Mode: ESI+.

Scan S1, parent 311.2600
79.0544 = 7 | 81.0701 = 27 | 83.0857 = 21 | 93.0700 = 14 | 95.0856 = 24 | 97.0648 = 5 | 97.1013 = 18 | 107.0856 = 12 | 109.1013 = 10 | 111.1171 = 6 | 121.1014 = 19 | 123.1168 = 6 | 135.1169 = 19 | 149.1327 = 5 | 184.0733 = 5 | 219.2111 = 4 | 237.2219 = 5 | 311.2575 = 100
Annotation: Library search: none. No confident formula. Fragments with one fitting formula: 149.1327 C11H17+, 135.1169 C10H15+, 123.1168 C9H15+, 121.1014 C9H13+, 111.1171 C8H15+, 109.1013 C8H13+, 107.0856 C8H11+, 97.1013 C7H13+, 97.0648 C6H9O+, 95.0856 C7H11+, 93.0700 C7H9+, 83.0857 C6H11+, 81.0701 C6H9+, 79.0544 C6H7+. Eluted at 10.0 min.

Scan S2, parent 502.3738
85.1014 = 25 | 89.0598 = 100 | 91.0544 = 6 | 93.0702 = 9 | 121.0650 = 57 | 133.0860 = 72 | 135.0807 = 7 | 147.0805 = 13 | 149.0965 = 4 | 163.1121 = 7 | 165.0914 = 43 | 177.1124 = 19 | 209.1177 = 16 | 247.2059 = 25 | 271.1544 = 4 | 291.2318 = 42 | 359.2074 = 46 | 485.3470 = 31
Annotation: [M+NH4]+ of C27H48O7; a weak lead is CCCCCCCCCc1ccc(OCCOCCOCCOCCOCCOCCO)cc1 or something close to it. Likely class: Benzene and substituted derivatives. (p = 0.51). Eluted at 10.7 min.
Peak formulas, by exact mass: m/z 485.3470 C27H49O7+ (NH3 lost) | m/z 359.2074 C18H31O7+ | m/z 247.2059 C17H27O+ | m/z 209.1177 C12H17O3+ | m/z 165.0914 C10H13O2+ | m/z 163.1121 C11H15O+ | m/z 147.0805 C10H11O+ | m/z 135.0807 C9H11O+ | m/z 121.0650 C8H9O+ | m/z 93.0702 C7H9+ | m/z 91.0544 C7H7+ | m/z 85.1014 C6H13+
Structure candidates for C27H48O7 [M+NH4]+, most likely first: CCCCCCC(C)(C)c1ccc(OCCOCCOCCOCCOCCOCCO)cc1 21% | CCCCCCCCCc1ccc(OCCOCCOCCOCCOCCOCCO)cc1 14% | something else 65%

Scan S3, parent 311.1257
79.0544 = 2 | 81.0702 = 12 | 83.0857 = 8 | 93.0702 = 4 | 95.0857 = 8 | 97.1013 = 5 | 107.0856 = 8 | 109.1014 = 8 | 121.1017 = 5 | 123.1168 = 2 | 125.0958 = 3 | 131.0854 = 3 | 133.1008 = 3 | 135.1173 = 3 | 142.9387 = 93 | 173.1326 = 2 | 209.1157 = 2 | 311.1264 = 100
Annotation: Best ion formula, uncertain: C12H24O7P+. May be an in-source fragment. Eluted at 10.0 min.

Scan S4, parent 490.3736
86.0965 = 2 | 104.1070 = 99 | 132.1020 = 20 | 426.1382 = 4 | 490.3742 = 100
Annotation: [M+H]+ of C26H51NO7; probably LDGCC 16:0, CCCCCCCCCCCCCCCC(=O)OCC(O)COC(OCC[N+](C)(C)C)C(=O)[O-] or a near isomer. (p = 0.84). Eluted at 10.5 min.
Peak formulas, by exact mass: m/z 490.3742 precursor | m/z 132.1020 C6H14NO2+ | m/z 104.1070 C5H14NO+
Structure candidates for C26H51NO7 [M+H]+, most likely first: LDGCC 16:0, CCCCCCCCCCCCCCCC(=O)OCC(O)COC(OCC[N+](C)(C)C)C(=O)[O-] 84% | something else 16%

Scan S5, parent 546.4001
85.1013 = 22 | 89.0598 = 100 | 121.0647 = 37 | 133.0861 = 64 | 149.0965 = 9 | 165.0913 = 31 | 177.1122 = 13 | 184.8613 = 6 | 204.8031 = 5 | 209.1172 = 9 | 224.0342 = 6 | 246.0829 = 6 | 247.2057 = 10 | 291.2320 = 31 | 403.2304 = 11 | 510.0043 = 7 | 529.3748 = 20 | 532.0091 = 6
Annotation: [M+NH4]+ of C29H52O8; a weak lead is CCCCCCCCCc1ccc(OCCOCCOCCOCCOCCOCCOCCO)cc1 or something close to it. Likely class: Benzene and substituted derivatives. (p = 0.52). Eluted at 10.7 min.
Peak formulas, by exact mass: m/z 529.3748 C29H53O8+ (NH3 lost) | m/z 291.2320 C19H31O2+ | m/z 247.2057 C17H27O+ | m/z 209.1172 C12H17O3+ | m/z 165.0913 C10H13O2+ | m/z 149.0965 C10H13O+ | m/z 121.0647 C8H9O+ | m/z 85.1013 C6H13+
Structure candidates for C29H52O8 [M+NH4]+, most likely first: CCCCCCCCCc1ccc(OCCOCCOCCOCCOCCOCCOCCO)cc1 22% | CCCCCCC(C)(C)c1ccc(OCCOCCOCCOCCOCCOCCOCCO)cc1 18% | something else 60%

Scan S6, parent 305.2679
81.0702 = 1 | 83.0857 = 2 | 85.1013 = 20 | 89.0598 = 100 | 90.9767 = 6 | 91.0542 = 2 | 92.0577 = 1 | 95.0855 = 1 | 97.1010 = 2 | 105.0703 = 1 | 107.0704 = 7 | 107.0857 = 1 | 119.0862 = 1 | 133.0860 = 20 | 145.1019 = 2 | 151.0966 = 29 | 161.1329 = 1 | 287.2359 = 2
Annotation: [M+H]+ of C17H36O4; probably 2-[2-(2-undecoxyethoxy)ethoxy]ethanol, CCCCCCCCCCCOCCOCCOCCO or a near isomer. Likely class: Organooxygen compounds. (p = 0.71). Eluted at 10.7 min.
Peak formulas, by exact mass: m/z 151.0966 C6H15O4+ | m/z 107.0704 C4H11O3+ | m/z 85.1013 C6H13+
Structure candidates for C17H36O4 [M+H]+, most likely first: 2-[2-(2-undecoxyethoxy)ethoxy]ethanol, CCCCCCCCCCCOCCOCCOCCO 71% | 2-[2-[2-(8-methyldecoxy)ethoxy]ethoxy]ethanol, CCC(C)CCCCCCCOCCOCCOCCO 3% | something else 26%

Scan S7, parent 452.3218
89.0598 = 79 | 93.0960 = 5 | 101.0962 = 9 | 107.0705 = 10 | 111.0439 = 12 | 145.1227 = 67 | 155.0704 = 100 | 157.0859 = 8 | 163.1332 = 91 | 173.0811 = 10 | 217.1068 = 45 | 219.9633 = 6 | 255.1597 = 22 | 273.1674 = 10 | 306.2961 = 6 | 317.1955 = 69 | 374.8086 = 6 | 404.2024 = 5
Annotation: Likely Bis[2-(2-butoxyethoxy)ethyl] hexandioate, CCCCOCCOCCOC(=O)CCCCC(=O)OCCOCCOCCCC (C22H42O8, [M+NH4]+). (p = 0.70). Eluted at 10.3 min.
Peak formulas, by exact mass: m/z 217.1068 C10H17O5+ | m/z 173.0811 C8H13O4+ | m/z 163.1332 C8H19O3+ (*OCCOCCOCCCC) | m/z 157.0859 C8H13O3+ | m/z 155.0704 C8H11O3+ | m/z 145.1227 C8H17O2+ (*CCOCCOCCCC) | m/z 111.0439 C6H7O2+ | m/z 107.0705 C4H11O3+ | m/z 101.0962 C6H13O+ (*CCOCCCC) | m/z 89.0598 C4H9O2+
Structure candidates for C22H42O8 [M+NH4]+, most likely first: Bis[2-(2-butoxyethoxy)ethyl] hexandioate, CCCCOCCOCCOC(=O)CCCCC(=O)OCCOCCOCCCC 70% | bis[2-[2-(2-methylpropoxy)ethoxy]ethyl] hexanedioate, CC(C)COCCOCCOC(=O)CCCCC(=O)OCCOCCOCC(C)C 7% | bis[2-(2-butoxyethoxy)ethyl] 3-methylpentanedioate, CCCCOCCOCCOC(=O)CC(C)CC(=O)OCCOCCOCCCC 3% | something else 20%

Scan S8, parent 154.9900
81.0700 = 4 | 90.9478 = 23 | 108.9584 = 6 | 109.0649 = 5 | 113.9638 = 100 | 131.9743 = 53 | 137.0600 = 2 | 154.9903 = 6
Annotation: Likely inorganic or metal-containing ion. (p = 0.80). Eluted at 9.6 min.

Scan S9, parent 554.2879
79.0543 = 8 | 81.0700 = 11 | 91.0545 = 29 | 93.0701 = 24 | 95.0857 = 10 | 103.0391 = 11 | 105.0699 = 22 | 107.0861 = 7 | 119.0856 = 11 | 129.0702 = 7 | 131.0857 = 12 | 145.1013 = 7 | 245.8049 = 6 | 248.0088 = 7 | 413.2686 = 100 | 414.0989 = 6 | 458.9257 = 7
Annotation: Best ion formula, uncertain: C28H45NO8P+. This ion alone may not settle the call. (p = 0.51). Eluted at 10.1 min.
Peak formulas, by exact mass: m/z 413.2686 C26H37O4+ | m/z 131.0857 C10H11+ | m/z 129.0702 C10H9+ | m/z 119.0856 C9H11+ | m/z 107.0861 C8H11+ | m/z 105.0699 C8H9+ | m/z 103.0391 C4H7O3+ | m/z 95.0857 C7H11+ | m/z 93.0701 C7H9+ | m/z 91.0545 C7H7+ | m/z 81.0700 C6H9+ | m/z 79.0543 C6H7+

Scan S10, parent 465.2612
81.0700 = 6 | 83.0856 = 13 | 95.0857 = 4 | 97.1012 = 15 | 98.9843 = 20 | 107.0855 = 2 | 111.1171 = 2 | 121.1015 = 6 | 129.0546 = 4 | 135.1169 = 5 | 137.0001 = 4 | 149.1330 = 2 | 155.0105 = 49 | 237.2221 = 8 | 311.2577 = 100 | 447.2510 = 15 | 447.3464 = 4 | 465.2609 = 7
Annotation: Best ion formula, uncertain: C22H42O8P+. (p = 0.81). Eluted at 10.5 min.
Peak formulas, by exact mass: m/z 465.2609 precursor | m/z 447.2510 C22H40O7P+ (H2O lost) | m/z 311.2577 C19H35O3+ | m/z 237.2221 C16H29O+ | m/z 155.0105 C3H8O5P+ | m/z 137.0001 C3H6O4P+ | m/z 135.1169 C10H15+ | m/z 121.1015 C9H13+ | m/z 98.9843 H4O4P+ | m/z 97.1012 C7H13+ | m/z 95.0857 C7H11+ | m/z 83.0856 C6H11+ | m/z 81.0700 C6H9+

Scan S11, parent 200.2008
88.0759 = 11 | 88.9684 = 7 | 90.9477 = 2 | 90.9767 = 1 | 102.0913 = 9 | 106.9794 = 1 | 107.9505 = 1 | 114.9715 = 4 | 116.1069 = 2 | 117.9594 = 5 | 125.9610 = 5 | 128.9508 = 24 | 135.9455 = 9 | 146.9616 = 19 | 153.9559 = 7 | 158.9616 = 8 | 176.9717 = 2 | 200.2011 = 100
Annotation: Best ion formula, uncertain: C12H26NO+. Eluted at 10.1 min.

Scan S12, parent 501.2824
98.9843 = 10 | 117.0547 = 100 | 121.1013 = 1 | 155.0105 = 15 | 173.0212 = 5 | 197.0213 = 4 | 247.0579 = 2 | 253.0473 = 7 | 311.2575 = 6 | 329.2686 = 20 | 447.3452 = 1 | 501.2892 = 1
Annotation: Tentatively the lipid LPG 16:0;O (C22H45O10P, [M+H]+). (p = 0.63). Eluted at 9.8 min.
Peak formulas, by exact mass: m/z 329.2686 C19H37O4+ | m/z 311.2575 C19H35O3+ | m/z 253.0473 C8H14O7P+ | m/z 197.0213 C5H10O6P+ | m/z 173.0212 C3H10O6P+ | m/z 155.0105 C3H8O5P+ | m/z 117.0547 C5H9O3+ | m/z 98.9843 H4O4P+

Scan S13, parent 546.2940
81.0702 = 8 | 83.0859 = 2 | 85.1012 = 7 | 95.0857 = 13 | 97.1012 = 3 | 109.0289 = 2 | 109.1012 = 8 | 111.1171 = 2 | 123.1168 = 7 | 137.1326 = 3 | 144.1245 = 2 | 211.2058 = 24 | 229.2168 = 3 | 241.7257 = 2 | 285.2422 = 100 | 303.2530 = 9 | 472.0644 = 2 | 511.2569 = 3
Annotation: Tentatively the lipid SQMG 14:0 (C23H44O11S, [M+NH4]+). (p = 0.67). Eluted at 9.7 min.
Peak formulas, by exact mass: m/z 303.2530 C17H35O4+ | m/z 285.2422 C17H33O3+ | m/z 211.2058 C14H27O+ | m/z 123.1168 C9H15+ | m/z 109.1012 C8H13+ | m/z 95.0857 C7H11+ | m/z 85.1012 C6H13+ | m/z 81.0702 C6H9+

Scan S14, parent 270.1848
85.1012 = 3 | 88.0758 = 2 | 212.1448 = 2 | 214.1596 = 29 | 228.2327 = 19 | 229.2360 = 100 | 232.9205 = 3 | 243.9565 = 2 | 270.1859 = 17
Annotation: The ion is C18H24NO+. This scan alone may not settle the call. Much of the strong signal is not assigned to this ion. Eluted at 10.7 min.

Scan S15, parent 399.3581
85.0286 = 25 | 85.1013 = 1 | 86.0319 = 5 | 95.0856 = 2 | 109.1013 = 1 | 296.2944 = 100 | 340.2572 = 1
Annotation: [M+H]+ of C23H46N2O3; probably pendecamaine, CCCCCCCCCCCCCCCC(=O)NCCC[N+](C)(C)CC(=O)[O-] or a near isomer. Likely class: Carboxylic acids and derivatives. (p = 0.79). Eluted at 10.2 min.
Peak formulas, by exact mass: m/z 296.2944 C19H38NO+ | m/z 85.0286 C4H5O2+
Structure candidates for C23H46N2O3 [M+H]+, most likely first: pendecamaine, CCCCCCCCCCCCCCCC(=O)NCCC[N+](C)(C)CC(=O)[O-] 79% | something else 21%

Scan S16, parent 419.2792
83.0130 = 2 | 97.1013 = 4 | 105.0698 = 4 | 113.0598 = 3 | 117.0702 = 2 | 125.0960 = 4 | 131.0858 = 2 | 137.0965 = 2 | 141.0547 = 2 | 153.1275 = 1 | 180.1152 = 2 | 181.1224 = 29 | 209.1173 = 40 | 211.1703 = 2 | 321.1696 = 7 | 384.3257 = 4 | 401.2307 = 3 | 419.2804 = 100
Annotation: [M+H]+ of C25H38O5; probably smenopyrone, CCc1oc(C(C)C(O)C(C)C2=C(C)C(=O)C(C)C(C(C)CC)O2)c(C)c(=O)c1C or a near isomer. Likely class: Prenol lipids. (p = 0.78). Eluted at 10.0 min.
Peak formulas, by exact mass: m/z 419.2804 precursor | m/z 321.1696 C18H25O5+ (C7H14 lost) | m/z 211.1703 C13H23O2+ | m/z 209.1173 C12H17O3+ | m/z 181.1224 C11H17O2+ | m/z 141.0547 C7H9O3+ | m/z 137.0965 C9H13O+ | m/z 131.0858 C10H11+ | m/z 125.0960 C8H13O+ | m/z 117.0702 C9H9+ | m/z 113.0598 C6H9O2+ | m/z 105.0698 C8H9+ | m/z 97.1013 C7H13+ | m/z 83.0130 C4H3O2+
Structure candidates for C25H38O5 [M+H]+, most likely first: smenopyrone, CCc1oc(C(C)C(O)C(C)C2=C(C)C(=O)C(C)C(C(C)CC)O2)c(C)c(=O)c1C 40% | something else 60%

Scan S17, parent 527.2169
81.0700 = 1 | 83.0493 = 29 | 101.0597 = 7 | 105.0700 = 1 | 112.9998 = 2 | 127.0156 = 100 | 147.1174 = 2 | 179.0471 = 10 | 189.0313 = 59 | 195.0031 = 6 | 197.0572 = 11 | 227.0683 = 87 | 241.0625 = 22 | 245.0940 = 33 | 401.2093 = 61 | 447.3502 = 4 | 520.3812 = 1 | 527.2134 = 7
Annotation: Ion C22H41O10P2+, likely [M+H]+ of C22H40O10P2; structure open. (p = 0.80). Eluted at 9.6 min.
Peak formulas, by exact mass: m/z 527.2134 precursor | m/z 401.2093 C20H34O6P+ | m/z 245.0940 C11H18O4P+ | m/z 241.0625 C11H14O4P+ | m/z 227.0683 C7H16O6P+ | m/z 197.0572 C6H14O5P+ | m/z 189.0313 C7H10O4P+ | m/z 179.0471 C6H12O4P+ | m/z 127.0156 C2H8O4P+ | m/z 101.0597 C5H9O2+ | m/z 83.0493 C5H7O+
Structure candidates for C22H40O10P2 [M+H]+, most likely first: COP(=O)(OC)OCC(CO)(CO)COP(=O)(OC)Oc1ccc(C(C)(C)C)cc1C(C)(C)C (in silico) 14% | something else 86%

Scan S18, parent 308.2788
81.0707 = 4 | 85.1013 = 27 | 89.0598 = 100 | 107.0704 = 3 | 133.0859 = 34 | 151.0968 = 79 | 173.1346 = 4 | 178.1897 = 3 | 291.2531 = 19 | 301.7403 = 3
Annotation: [M+NH4]+ of C16H34O4; a weak lead is 2-[2-(2-decoxyethoxy)ethoxy]ethanol, CCCCCCCCCCOCCOCCOCCO or something close to it. Likely class: Organooxygen compounds. (p = 0.56). Eluted at 10.4 min.
Peak formulas, by exact mass: m/z 291.2531 C16H35O4+ (NH3 lost) | m/z 151.0968 C6H15O4+ | m/z 85.1013 C6H13+
Structure candidates for C16H34O4 [M+NH4]+, most likely first: 2-[2-(2-decoxyethoxy)ethoxy]ethanol, CCCCCCCCCCOCCOCCOCCO 56% | 2-[2-[2-(8-methylnonoxy)ethoxy]ethoxy]ethanol, CC(C)CCCCCCCOCCOCCOCCO 11% | something else 33%

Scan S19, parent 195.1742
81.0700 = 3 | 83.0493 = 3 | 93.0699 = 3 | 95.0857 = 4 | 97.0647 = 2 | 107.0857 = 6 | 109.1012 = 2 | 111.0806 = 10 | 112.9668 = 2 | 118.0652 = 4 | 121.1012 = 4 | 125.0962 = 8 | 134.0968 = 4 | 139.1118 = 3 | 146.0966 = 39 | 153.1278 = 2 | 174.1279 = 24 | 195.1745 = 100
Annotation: Ion C13H23O+, likely [M+H]+ of C13H22O; structure open. Eluted at 10.4 min.

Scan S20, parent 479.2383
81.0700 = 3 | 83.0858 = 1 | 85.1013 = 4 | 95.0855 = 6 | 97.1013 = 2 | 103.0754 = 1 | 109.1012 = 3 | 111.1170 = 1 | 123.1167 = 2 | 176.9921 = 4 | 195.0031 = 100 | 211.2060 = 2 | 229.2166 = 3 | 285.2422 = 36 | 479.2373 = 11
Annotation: Tentatively the lipid LPG 14:0 (C20H41O9P, [M+Na]+). (p = 0.59). Eluted at 9.8 min.
Peak formulas, by exact mass: m/z 479.2373 precursor | m/z 285.2422 C17H33O3+ | m/z 195.0031 C3H9NaO6P+ | m/z 95.0855 C7H11+ | m/z 85.1013 C6H13+

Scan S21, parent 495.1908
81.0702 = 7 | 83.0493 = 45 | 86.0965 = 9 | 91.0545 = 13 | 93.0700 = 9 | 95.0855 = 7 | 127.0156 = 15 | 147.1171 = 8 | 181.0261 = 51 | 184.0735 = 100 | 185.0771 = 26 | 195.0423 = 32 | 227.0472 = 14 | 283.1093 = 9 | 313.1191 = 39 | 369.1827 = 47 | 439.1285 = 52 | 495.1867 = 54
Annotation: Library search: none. No confident formula. Mass differences fit C4H8 to 439.1285. Fragments with one fitting formula: 147.1171 C11H15+, 95.0855 C7H11+, 93.0700 C7H9+, 91.0545 C7H7+, 86.0965 C5H12N+, 83.0493 C5H7O+, 81.0702 C6H9+. Eluted at 9.8 min.

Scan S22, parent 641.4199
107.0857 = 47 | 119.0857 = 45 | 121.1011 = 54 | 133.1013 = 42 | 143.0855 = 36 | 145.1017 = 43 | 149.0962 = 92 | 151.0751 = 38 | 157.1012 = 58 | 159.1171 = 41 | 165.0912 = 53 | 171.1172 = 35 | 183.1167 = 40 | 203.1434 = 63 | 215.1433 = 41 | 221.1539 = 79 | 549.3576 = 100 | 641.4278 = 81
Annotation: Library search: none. Formula candidates: C42H57O5+ 0.75. If right, neutral C42H56O5, [M+H]+. Assuming C42H57O5+: main product ions: 549.3576 C35H49O5+, 221.1539 C14H21O2+, 215.1433 C15H19O+, 203.1434 C14H19O+, 183.1167 C14H15+, 171.1172 C13H15+, 165.0912 C10H13O2+, 159.1171 C12H15+, 157.1012 C12H13+, 151.0751 C9H11O2+, 149.0962 C10H13O+, 143.0855 C11H11+, 133.1013 C10H13+, 121.1011 C9H13+, 119.0857 C9H11+, 107.0857 C8H11+. Eluted at 10.6 min.

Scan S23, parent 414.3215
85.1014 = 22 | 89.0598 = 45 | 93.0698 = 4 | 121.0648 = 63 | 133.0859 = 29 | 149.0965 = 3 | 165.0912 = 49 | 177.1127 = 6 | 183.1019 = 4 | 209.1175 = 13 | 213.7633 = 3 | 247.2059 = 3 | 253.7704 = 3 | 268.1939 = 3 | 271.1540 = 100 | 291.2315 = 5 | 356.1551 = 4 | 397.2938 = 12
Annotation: Ion C23H44NO5+, likely [M+NH4]+ of C23H40O5; structure open. (p = 1.00). Eluted at 10.7 min.
Peak formulas, by exact mass: m/z 397.2938 C23H41O5+ (NH3 lost) | m/z 271.1540 C14H23O5+ | m/z 209.1175 C12H17O3+ | m/z 183.1019 C10H15O3+ | m/z 165.0912 C10H13O2+ | m/z 121.0648 C8H9O+ | m/z 93.0698 C7H9+ | m/z 85.1014 C6H13+
Structure candidates for C23H40O5 [M+NH4]+, most likely first: CCCCCCC(C)(C)c1ccc(OCCOCCOCCOCCO)cc1 30% | something else 70%

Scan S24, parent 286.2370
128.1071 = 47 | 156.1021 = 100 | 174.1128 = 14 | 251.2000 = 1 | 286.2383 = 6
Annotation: Ion C16H32NO3+, likely [M+H]+ of C16H31NO3; structure open. (p = 0.71). Eluted at 10.2 min.
Peak formulas, by exact mass: m/z 286.2383 precursor | m/z 174.1128 C8H16NO3+ | m/z 156.1021 C8H14NO2+ | m/z 128.1071 C7H14NO+

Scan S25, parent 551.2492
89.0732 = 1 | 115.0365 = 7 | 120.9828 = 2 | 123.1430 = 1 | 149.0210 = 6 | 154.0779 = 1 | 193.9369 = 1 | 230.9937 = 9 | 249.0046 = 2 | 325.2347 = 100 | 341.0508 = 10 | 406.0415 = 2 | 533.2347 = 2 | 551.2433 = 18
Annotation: Probably SQMG 14:0, C23H44O11S, as [M+Na]+. (p = 0.80). Eluted at 9.7 min.
Peak formulas, by exact mass: m/z 341.0508 C9H18NaO10S+ | m/z 325.2347 C17H34NaO4+ | m/z 230.9937 C6H8NaO6S+ | m/z 115.0365 C3H8NaO3+

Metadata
Source given for the study: environmental samples
Instrument: Q Exactive
Preparation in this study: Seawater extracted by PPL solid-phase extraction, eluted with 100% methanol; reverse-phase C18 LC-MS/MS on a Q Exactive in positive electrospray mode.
Run details: material: seawater dissolved organic matter; method: C18 reverse phase, positive ESI, Q Exactive; extract: PPL solid-phase extraction, methanol elution; latitude and longitude as deposited: 34.85 N, 121.53 W
Project: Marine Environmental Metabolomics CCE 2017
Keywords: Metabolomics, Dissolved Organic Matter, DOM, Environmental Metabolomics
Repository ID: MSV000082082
